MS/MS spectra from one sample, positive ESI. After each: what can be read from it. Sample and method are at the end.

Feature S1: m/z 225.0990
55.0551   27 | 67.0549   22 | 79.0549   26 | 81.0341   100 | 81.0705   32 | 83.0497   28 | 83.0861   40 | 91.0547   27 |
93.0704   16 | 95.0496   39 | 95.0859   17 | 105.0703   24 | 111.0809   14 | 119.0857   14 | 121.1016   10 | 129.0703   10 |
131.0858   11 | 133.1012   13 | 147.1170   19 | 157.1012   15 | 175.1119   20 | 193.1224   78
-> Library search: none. No confident formula. Small ions: 131.0858 C10H11+, 129.0703 C10H9+, 121.1016 C9H13+, 119.0857 C9H11+, 105.0703 C8H9+, 95.0859 C7H11+, 93.0704 C7H9+, 91.0547 C7H7+, 83.0861 C6H11+, 81.0705 C6H9+, 79.0549 C6H7+, 67.0549 C5H7+, 55.0551 C4H7+. Commonly read as 91.0547 (benzyl or tropylium), though other structures fit. Retention time: 301 s.

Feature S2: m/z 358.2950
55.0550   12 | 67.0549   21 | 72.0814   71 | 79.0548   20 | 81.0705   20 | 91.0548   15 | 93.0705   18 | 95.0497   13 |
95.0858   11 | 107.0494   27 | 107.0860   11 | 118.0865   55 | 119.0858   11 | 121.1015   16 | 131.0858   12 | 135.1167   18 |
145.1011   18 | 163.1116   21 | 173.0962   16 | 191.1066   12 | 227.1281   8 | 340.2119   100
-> Tentative composition C20H40NO4+. A better scan would help confirm this. Confidence 0.85. Retention time: 303 s.
Annotated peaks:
- m/z 55.0550 C4H7+
- m/z 67.0549 C5H7+
- m/z 72.0814 C4H10N+
- m/z 79.0548 C6H7+
- m/z 81.0705 C6H9+
- m/z 91.0548 C7H7+
- m/z 93.0705 C7H9+
- m/z 95.0497 C6H7O+
- m/z 95.0858 C7H11+
- m/z 107.0494 C7H7O+
- m/z 107.0860 C8H11+
- m/z 118.0865 C5H12NO2+
- m/z 119.0858 C9H11+
- m/z 121.1015 C9H13+
- m/z 131.0858 C10H11+
- m/z 135.1167 C10H15+
- m/z 145.1011 C11H13+
- m/z 163.1116 C11H15O+
- m/z 173.0962 C12H13O+
- m/z 191.1066 C12H15O2+

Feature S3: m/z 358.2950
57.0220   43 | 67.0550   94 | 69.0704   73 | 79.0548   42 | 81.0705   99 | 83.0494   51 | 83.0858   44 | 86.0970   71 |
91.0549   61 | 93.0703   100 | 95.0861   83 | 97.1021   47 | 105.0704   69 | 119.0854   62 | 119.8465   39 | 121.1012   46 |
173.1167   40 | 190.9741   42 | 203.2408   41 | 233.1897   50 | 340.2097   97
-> Tentative composition C20H40NO4+. Confidence 0.64. Retention time: 300 s.
Annotated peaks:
- m/z 67.0550 C5H7+
- m/z 69.0704 C5H9+
- m/z 79.0548 C6H7+
- m/z 81.0705 C6H9+
- m/z 83.0494 C5H7O+
- m/z 83.0858 C6H11+
- m/z 91.0549 C7H7+
- m/z 93.0703 C7H9+
- m/z 95.0861 C7H11+
- m/z 97.1021 C7H13+
- m/z 105.0704 C8H9+
- m/z 119.0854 C9H11+
- m/z 121.1012 C9H13+
- m/z 173.1167 C9H17O3+

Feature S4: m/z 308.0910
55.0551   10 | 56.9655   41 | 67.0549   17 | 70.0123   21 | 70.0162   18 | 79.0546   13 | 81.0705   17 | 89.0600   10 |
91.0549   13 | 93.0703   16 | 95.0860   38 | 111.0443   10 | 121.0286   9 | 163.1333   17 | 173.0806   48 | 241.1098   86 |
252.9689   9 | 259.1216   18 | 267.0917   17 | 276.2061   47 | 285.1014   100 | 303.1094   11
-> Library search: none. No confident formula. Small ions: 95.0860 C7H11+, 93.0703 C7H9+, 91.0549 C7H7+, 89.0600 C4H9O2+, 81.0705 C6H9+, 79.0546 C6H7+, 67.0549 C5H7+, 55.0551 C4H7+. Retention time: 297 s.

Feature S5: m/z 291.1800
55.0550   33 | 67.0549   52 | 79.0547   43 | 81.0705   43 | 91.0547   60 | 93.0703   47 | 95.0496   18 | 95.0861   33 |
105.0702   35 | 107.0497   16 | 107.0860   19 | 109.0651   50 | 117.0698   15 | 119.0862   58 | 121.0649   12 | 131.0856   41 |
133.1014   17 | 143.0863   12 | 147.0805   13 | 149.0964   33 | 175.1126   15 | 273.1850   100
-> Tentative composition C14H27O6+. Confidence 0.58. Retention time: 301 s.
Annotated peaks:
- m/z 55.0550 C4H7+
- m/z 67.0549 C5H7+
- m/z 79.0547 C6H7+
- m/z 81.0705 C6H9+
- m/z 91.0547 C7H7+
- m/z 93.0703 C7H9+
- m/z 95.0496 C6H7O+
- m/z 95.0861 C7H11+
- m/z 105.0702 C8H9+
- m/z 107.0497 C7H7O+
- m/z 107.0860 C8H11+
- m/z 109.0651 C7H9O+
- m/z 117.0698 C9H9+
- m/z 119.0862 C9H11+
- m/z 121.0649 C8H9O+
- m/z 131.0856 C10H11+
- m/z 133.1014 C10H13+
- m/z 143.0863 C11H11+
- m/z 147.0805 C10H11O+
- m/z 149.0964 C10H13O+
- m/z 175.1126 C12H15O+

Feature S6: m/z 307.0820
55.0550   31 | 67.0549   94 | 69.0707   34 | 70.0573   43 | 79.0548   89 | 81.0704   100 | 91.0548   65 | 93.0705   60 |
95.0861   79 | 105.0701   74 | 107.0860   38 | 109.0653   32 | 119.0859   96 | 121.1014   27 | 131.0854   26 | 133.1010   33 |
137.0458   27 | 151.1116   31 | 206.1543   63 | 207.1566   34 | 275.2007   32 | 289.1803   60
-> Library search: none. Candidate ion formulas, none certain: C15H15O7+ (77% of fragment height). If C15H15O7+: assigned ions: 137.0458 C4H9O5+, 131.0854 C10H11+, 119.0859 C9H11+, 109.0653 C7H9O+, 107.0860 C8H11+, 105.0701 C8H9+, 95.0861 C7H11+, 93.0705 C7H9+, 91.0548 C7H7+, 81.0704 C6H9+, 79.0548 C6H7+, 69.0707 C5H9+, 67.0549 C5H7+, 55.0550 C4H7+. Retention time: 301 s.

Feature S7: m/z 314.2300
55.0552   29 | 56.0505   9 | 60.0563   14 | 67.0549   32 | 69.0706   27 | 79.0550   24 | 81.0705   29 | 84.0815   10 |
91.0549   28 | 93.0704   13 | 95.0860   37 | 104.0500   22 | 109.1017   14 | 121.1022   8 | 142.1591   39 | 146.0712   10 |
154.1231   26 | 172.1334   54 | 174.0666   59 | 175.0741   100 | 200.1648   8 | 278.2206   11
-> Tentative composition C17H32NO4+. A better scan would help confirm this. Confidence 0.67. Retention time: 298 s.
Annotated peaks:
- m/z 55.0552 C4H7+
- m/z 56.0505 C3H6N+
- m/z 67.0549 C5H7+
- m/z 69.0706 C5H9+
- m/z 79.0550 C6H7+
- m/z 81.0705 C6H9+
- m/z 84.0815 C5H10N+
- m/z 91.0549 C7H7+
- m/z 93.0704 C7H9+
- m/z 95.0860 C7H11+
- m/z 104.0500 C7H6N+
- m/z 109.1017 C8H13+
- m/z 121.1022 C9H13+
- m/z 142.1591 C9H20N+
- m/z 154.1231 C9H16NO+
- m/z 172.1334 C9H18NO2+
- m/z 200.1648 C11H22NO2+

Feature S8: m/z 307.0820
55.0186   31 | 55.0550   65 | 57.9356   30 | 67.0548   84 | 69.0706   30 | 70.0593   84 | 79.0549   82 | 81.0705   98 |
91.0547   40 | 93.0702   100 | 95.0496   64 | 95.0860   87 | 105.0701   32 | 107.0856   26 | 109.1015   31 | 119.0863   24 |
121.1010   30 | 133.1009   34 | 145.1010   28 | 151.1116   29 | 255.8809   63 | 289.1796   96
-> Tentative composition C15H15O7+. The call may need more than this one scan. Confidence 0.64. Retention time: 300 s.
Annotated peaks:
- m/z 55.0186 C3H3O+
- m/z 55.0550 C4H7+
- m/z 67.0548 C5H7+
- m/z 69.0706 C5H9+
- m/z 79.0549 C6H7+
- m/z 81.0705 C6H9+
- m/z 91.0547 C7H7+
- m/z 93.0702 C7H9+
- m/z 95.0496 C6H7O+
- m/z 95.0860 C7H11+
- m/z 105.0701 C8H9+
- m/z 107.0856 C8H11+
- m/z 119.0863 C9H11+
- m/z 145.1010 C11H13+

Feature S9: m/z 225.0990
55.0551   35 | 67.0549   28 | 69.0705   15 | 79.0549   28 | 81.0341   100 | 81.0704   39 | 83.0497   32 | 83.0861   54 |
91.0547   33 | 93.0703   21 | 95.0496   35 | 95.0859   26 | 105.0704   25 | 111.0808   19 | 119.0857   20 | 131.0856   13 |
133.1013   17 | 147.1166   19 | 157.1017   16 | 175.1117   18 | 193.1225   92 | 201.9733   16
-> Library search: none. No confident formula. Small ions: 157.1017 C12H13+, 133.1013 C10H13+, 131.0856 C10H11+, 119.0857 C9H11+, 105.0704 C8H9+, 95.0859 C7H11+, 93.0703 C7H9+, 91.0547 C7H7+, 83.0861 C6H11+, 81.0704 C6H9+, 79.0549 C6H7+, 69.0705 C5H9+, 67.0549 C5H7+, 55.0551 C4H7+. Commonly read as 91.0547 (benzyl or tropylium), though other structures fit. Retention time: 305 s.

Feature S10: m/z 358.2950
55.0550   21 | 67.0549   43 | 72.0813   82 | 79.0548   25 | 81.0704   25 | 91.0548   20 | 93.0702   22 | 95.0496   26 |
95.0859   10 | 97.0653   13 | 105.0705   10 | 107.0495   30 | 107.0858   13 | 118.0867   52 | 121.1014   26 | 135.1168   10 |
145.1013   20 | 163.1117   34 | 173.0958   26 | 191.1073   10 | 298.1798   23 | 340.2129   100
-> Tentative composition C20H40NO4+. A better scan would help confirm this. Confidence 0.84. Retention time: 302 s.
Annotated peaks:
- m/z 55.0550 C4H7+
- m/z 67.0549 C5H7+
- m/z 79.0548 C6H7+
- m/z 81.0704 C6H9+
- m/z 91.0548 C7H7+
- m/z 93.0702 C7H9+
- m/z 95.0496 C6H7O+
- m/z 95.0859 C7H11+
- m/z 97.0653 C6H9O+
- m/z 105.0705 C8H9+
- m/z 107.0495 C7H7O+
- m/z 107.0858 C8H11+
- m/z 121.1014 C9H13+
- m/z 135.1168 C10H15+
- m/z 145.1013 C11H13+
- m/z 163.1117 C11H15O+
- m/z 173.0958 C12H13O+
- m/z 191.1073 C12H15O2+

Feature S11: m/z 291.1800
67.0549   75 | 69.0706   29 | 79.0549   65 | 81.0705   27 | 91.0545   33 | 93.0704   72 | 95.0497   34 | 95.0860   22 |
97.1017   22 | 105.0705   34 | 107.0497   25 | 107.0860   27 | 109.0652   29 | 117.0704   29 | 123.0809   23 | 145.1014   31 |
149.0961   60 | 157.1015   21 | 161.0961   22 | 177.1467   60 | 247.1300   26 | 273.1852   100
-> Ion C14H27O6+, likely [M+H]+ of C14H26O6; structure open. A better scan would help confirm this. Confidence 0.89. Retention time: 299 s.
Structure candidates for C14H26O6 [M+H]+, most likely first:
- 6-[2-(2-butoxyethoxy)ethoxy]-6-oxohexanoic acid, CCCCOCCOCCOC(=O)CCCCC(=O)O: 0.38
- none of these: 0.62
Annotated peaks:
- m/z 67.0549 C5H7+
- m/z 69.0706 C5H9+
- m/z 79.0549 C6H7+
- m/z 81.0705 C6H9+
- m/z 91.0545 C7H7+
- m/z 93.0704 C7H9+
- m/z 95.0497 C6H7O+
- m/z 95.0860 C7H11+
- m/z 97.1017 C7H13+
- m/z 105.0705 C8H9+
- m/z 107.0497 C7H7O+
- m/z 107.0860 C8H11+
- m/z 109.0652 C7H9O+
- m/z 117.0704 C9H9+
- m/z 123.0809 C8H11O+
- m/z 145.1014 C11H13+
- m/z 149.0961 C10H13O+
- m/z 157.1015 C12H13+
- m/z 161.0961 C11H13O+

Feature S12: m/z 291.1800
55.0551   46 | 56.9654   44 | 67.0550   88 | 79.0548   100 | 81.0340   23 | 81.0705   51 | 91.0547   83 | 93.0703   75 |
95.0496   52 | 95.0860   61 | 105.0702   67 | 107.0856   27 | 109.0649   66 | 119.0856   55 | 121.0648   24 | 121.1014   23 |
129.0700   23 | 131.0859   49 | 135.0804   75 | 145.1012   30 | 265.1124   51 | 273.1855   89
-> Tentative composition C14H27O6+. Confidence 0.58. Retention time: 305 s.
Annotated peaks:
- m/z 55.0551 C4H7+
- m/z 67.0550 C5H7+
- m/z 79.0548 C6H7+
- m/z 81.0340 C5H5O+
- m/z 81.0705 C6H9+
- m/z 91.0547 C7H7+
- m/z 93.0703 C7H9+
- m/z 95.0496 C6H7O+
- m/z 95.0860 C7H11+
- m/z 105.0702 C8H9+
- m/z 107.0856 C8H11+
- m/z 109.0649 C7H9O+
- m/z 119.0856 C9H11+
- m/z 121.0648 C8H9O+
- m/z 121.1014 C9H13+
- m/z 129.0700 C10H9+
- m/z 131.0859 C10H11+
- m/z 135.0804 C9H11O+
- m/z 145.1012 C11H13+

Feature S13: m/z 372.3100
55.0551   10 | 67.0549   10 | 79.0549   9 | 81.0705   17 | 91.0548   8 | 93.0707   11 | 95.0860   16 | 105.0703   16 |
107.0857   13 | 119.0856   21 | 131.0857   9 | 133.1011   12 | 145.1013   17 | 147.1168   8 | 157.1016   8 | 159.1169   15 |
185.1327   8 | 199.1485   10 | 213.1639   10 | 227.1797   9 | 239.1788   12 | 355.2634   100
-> Composition C21H42NO4+; not identified further. A better scan would help confirm this. Confidence 0.98. Retention time: 303 s.
Structure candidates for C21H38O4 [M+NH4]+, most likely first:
- Rioprostil, CCCCC(C)(O)CC=CC1C(O)CC(=O)C1CCCCCCCO: 0.11
- none of these: 0.89
Annotated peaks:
- m/z 55.0551 C4H7+
- m/z 67.0549 C5H7+
- m/z 79.0549 C6H7+
- m/z 81.0705 C6H9+
- m/z 91.0548 C7H7+
- m/z 93.0707 C7H9+
- m/z 95.0860 C7H11+
- m/z 105.0703 C8H9+
- m/z 107.0857 C8H11+
- m/z 119.0856 C9H11+
- m/z 131.0857 C10H11+
- m/z 133.1011 C10H13+
- m/z 145.1013 C11H13+
- m/z 147.1168 C11H15+
- m/z 157.1016 C12H13+
- m/z 159.1169 C12H15+
- m/z 185.1327 C14H17+
- m/z 199.1485 C15H19+

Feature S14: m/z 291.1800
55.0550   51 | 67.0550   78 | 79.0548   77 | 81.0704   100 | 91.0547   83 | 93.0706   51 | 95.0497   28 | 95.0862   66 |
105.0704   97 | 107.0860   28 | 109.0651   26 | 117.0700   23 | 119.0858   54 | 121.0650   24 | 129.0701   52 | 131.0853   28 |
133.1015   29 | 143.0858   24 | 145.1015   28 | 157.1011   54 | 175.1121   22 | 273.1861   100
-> Tentative composition C14H27O6+. Confidence 0.58. Retention time: 304 s.
Annotated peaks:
- m/z 55.0550 C4H7+
- m/z 67.0550 C5H7+
- m/z 79.0548 C6H7+
- m/z 81.0704 C6H9+
- m/z 91.0547 C7H7+
- m/z 93.0706 C7H9+
- m/z 95.0497 C6H7O+
- m/z 95.0862 C7H11+
- m/z 105.0704 C8H9+
- m/z 107.0860 C8H11+
- m/z 109.0651 C7H9O+
- m/z 117.0700 C9H9+
- m/z 119.0858 C9H11+
- m/z 121.0650 C8H9O+
- m/z 129.0701 C10H9+
- m/z 131.0853 C10H11+
- m/z 133.1015 C10H13+
- m/z 143.0858 C11H11+
- m/z 145.1015 C11H13+
- m/z 157.1011 C12H13+
- m/z 175.1121 C12H15O+

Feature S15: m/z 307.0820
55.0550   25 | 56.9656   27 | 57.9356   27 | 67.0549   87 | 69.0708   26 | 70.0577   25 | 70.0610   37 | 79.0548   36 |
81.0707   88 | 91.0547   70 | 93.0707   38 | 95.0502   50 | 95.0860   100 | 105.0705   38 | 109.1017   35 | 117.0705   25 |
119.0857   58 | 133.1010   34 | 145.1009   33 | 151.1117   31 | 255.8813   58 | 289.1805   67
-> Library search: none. Candidate ion formulas, none certain: C15H15O7+ (76% of fragment height). If C15H15O7+: assigned ions: 145.1009 C11H13+, 119.0857 C9H11+, 117.0705 C9H9+, 105.0705 C8H9+, 95.0860 C7H11+, 95.0502 C6H7O+, 93.0707 C7H9+, 91.0547 C7H7+, 81.0707 C6H9+, 79.0548 C6H7+, 69.0708 C5H9+, 67.0549 C5H7+, 55.0550 C4H7+. Retention time: 303 s.

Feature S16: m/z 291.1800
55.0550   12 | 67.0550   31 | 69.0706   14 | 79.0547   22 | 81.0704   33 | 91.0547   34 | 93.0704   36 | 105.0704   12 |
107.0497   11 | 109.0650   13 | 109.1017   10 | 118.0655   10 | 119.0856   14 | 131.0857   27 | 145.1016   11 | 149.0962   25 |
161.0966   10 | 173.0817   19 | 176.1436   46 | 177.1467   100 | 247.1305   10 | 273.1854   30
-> Ion C14H27O6+, likely [M+H]+ of C14H26O6; structure open. A better scan would help confirm this. Confidence 0.83. Retention time: 298 s.
Annotated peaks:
- m/z 55.0550 C4H7+
- m/z 67.0550 C5H7+
- m/z 69.0706 C5H9+
- m/z 79.0547 C6H7+
- m/z 81.0704 C6H9+
- m/z 91.0547 C7H7+
- m/z 93.0704 C7H9+
- m/z 105.0704 C8H9+
- m/z 107.0497 C7H7O+
- m/z 109.0650 C7H9O+
- m/z 109.1017 C8H13+
- m/z 119.0856 C9H11+
- m/z 131.0857 C10H11+
- m/z 145.1016 C11H13+
- m/z 149.0962 C10H13O+
- m/z 161.0966 C11H13O+
- m/z 173.0817 C8H13O4+

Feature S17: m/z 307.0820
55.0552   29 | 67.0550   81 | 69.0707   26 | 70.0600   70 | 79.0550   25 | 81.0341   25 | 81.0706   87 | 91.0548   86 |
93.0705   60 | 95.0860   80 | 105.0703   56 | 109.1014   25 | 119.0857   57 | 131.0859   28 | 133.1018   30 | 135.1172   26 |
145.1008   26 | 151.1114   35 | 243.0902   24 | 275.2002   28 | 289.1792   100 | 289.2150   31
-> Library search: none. No confident formula. Small ions: 135.1172 C10H15+, 133.1018 C10H13+, 131.0859 C10H11+, 119.0857 C9H11+, 109.1014 C8H13+, 105.0703 C8H9+, 95.0860 C7H11+, 93.0705 C7H9+, 91.0548 C7H7+, 81.0706 C6H9+, 79.0550 C6H7+, 69.0707 C5H9+, 67.0550 C5H7+, 55.0552 C4H7+. Commonly read as 91.0548 (benzyl or tropylium), though other structures fit. Retention time: 306 s.

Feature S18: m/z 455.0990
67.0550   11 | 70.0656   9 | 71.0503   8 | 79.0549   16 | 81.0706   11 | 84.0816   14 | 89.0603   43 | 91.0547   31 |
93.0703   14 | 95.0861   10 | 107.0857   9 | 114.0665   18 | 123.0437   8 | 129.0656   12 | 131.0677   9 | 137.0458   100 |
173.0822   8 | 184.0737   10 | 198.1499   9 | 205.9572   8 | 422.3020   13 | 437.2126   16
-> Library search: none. No confident formula. Small ions: 107.0857 C8H11+, 95.0861 C7H11+, 93.0703 C7H9+, 91.0547 C7H7+, 89.0603 C4H9O2+, 84.0816 C5H10N+, 81.0706 C6H9+, 79.0549 C6H7+, 71.0503 C4H7O+, 70.0656 C4H8N+, 67.0550 C5H7+. Commonly read as 91.0547 (benzyl or tropylium), 89.0603 (polyethylene glycol unit), though other structures fit. Retention time: 300 s.

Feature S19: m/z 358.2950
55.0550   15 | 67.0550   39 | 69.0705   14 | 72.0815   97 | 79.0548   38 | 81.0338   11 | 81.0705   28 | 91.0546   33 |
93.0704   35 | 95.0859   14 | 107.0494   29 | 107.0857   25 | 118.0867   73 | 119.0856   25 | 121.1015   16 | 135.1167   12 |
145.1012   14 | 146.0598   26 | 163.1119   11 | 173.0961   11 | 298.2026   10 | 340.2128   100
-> Tentative composition C20H40NO4+. A better scan would help confirm this. Confidence 0.77. Retention time: 305 s.
Annotated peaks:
- m/z 55.0550 C4H7+
- m/z 67.0550 C5H7+
- m/z 69.0705 C5H9+
- m/z 79.0548 C6H7+
- m/z 81.0338 C5H5O+
- m/z 81.0705 C6H9+
- m/z 91.0546 C7H7+
- m/z 93.0704 C7H9+
- m/z 95.0859 C7H11+
- m/z 107.0494 C7H7O+
- m/z 107.0857 C8H11+
- m/z 119.0856 C9H11+
- m/z 121.1015 C9H13+
- m/z 135.1167 C10H15+
- m/z 145.1012 C11H13+
- m/z 163.1119 C11H15O+
- m/z 173.0961 C12H13O+

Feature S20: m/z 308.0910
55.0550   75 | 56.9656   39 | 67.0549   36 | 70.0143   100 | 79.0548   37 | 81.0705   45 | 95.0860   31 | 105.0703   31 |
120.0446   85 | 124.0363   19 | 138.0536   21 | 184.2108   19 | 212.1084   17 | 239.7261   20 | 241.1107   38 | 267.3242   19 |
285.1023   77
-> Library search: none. No confident formula. Small ions: 105.0703 C8H9+, 95.0860 C7H11+, 81.0705 C6H9+, 79.0548 C6H7+, 67.0549 C5H7+, 55.0550 C4H7+. Retention time: 300 s.

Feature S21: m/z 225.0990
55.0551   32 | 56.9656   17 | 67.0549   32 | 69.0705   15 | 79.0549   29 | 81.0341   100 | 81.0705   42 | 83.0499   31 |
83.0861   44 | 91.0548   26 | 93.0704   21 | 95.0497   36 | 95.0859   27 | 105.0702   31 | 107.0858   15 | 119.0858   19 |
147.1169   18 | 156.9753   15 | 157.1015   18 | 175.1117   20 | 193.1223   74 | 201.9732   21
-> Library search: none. No confident formula. Small ions: 157.1015 C12H13+, 119.0858 C9H11+, 107.0858 C8H11+, 105.0702 C8H9+, 95.0859 C7H11+, 93.0704 C7H9+, 91.0548 C7H7+, 83.0861 C6H11+, 81.0705 C6H9+, 79.0549 C6H7+, 69.0705 C5H9+, 67.0549 C5H7+, 55.0551 C4H7+. Commonly read as 91.0548 (benzyl or tropylium), though other structures fit. Retention time: 300 s.

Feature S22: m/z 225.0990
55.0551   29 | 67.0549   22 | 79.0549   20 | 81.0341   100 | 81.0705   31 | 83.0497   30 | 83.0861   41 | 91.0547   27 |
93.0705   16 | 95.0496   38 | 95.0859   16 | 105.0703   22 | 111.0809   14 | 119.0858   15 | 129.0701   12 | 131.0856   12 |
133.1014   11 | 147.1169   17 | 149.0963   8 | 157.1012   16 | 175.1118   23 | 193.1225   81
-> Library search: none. No confident formula. Small ions: 133.1014 C10H13+, 129.0701 C10H9+, 119.0858 C9H11+, 105.0703 C8H9+, 95.0859 C7H11+, 93.0705 C7H9+, 91.0547 C7H7+, 83.0861 C6H11+, 81.0705 C6H9+, 79.0549 C6H7+, 67.0549 C5H7+, 55.0551 C4H7+. Commonly read as 91.0547 (benzyl or tropylium), though other structures fit. Retention time: 304 s.

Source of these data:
Species: Papio
Mass spectrometer: Q Exactive
Preparation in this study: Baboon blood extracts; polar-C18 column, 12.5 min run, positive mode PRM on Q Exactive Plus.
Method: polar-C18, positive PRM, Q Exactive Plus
Material: blood
Title: Massive UTEP BB Pos PRM 04192019
Accession: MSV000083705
